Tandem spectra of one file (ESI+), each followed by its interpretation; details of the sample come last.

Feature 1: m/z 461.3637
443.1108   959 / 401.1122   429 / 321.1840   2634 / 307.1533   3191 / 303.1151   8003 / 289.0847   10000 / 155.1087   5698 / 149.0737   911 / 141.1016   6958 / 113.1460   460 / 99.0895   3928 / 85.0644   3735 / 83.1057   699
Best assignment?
The ion is C29H49O4+. This scan alone may not settle the call. Some main peaks are unassigned, so the spectrum may be mixed. RT 1128 s.

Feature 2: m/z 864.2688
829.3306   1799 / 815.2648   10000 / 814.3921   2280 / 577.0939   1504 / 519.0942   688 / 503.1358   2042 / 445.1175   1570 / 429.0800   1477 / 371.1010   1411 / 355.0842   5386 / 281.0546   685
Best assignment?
Reads as siloxane background ion. This scan alone may not settle the call. Estimated probability 0.93. RT 1120 s.

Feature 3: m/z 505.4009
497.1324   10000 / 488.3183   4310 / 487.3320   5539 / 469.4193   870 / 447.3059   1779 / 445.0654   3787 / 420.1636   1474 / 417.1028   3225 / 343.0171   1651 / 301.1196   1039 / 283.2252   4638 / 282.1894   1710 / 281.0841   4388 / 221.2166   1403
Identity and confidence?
Ion formula probably C30H53N2O4+. This scan alone may not settle the call. Some main peaks are unassigned, so the spectrum may be mixed. RT 1125 s.

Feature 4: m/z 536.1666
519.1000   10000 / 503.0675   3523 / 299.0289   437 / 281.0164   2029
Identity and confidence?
Reads as siloxane background ion. This scan alone may not settle the call. Estimated probability 0.93. RT 1124 s.

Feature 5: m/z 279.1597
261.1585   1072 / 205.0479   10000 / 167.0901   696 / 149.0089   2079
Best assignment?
The ion is C16H23O4+. This scan alone may not settle the call. Some main peaks are unassigned, so the spectrum may be mixed. RT 1121 s.

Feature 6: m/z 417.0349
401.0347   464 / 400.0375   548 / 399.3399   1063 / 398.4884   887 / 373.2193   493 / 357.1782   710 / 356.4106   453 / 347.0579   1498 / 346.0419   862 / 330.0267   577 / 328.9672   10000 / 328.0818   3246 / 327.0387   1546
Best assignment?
Reads as inorganic or metal-containing ion. This scan alone may not settle the call. Estimated probability 0.75. RT 1113 s.

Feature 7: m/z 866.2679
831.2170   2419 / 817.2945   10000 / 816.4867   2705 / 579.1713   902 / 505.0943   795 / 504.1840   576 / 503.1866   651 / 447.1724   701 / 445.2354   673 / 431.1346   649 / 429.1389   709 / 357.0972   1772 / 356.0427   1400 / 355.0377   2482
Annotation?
Reads as siloxane background ion. This scan alone may not settle the call. Estimated probability 0.93. RT 1121 s.

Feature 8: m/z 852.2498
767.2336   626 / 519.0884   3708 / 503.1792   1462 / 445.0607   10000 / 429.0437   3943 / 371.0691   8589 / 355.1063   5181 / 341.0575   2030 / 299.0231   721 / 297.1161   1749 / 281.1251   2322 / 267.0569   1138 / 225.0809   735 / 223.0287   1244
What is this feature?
Reads as siloxane background ion. This scan alone may not settle the call. Estimated probability 0.93. RT 1130 s.

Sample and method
Acquired on: LTQ Velos ETD
Run type: blank
Method: lipidomics LC-MS/MS positive mode
Title: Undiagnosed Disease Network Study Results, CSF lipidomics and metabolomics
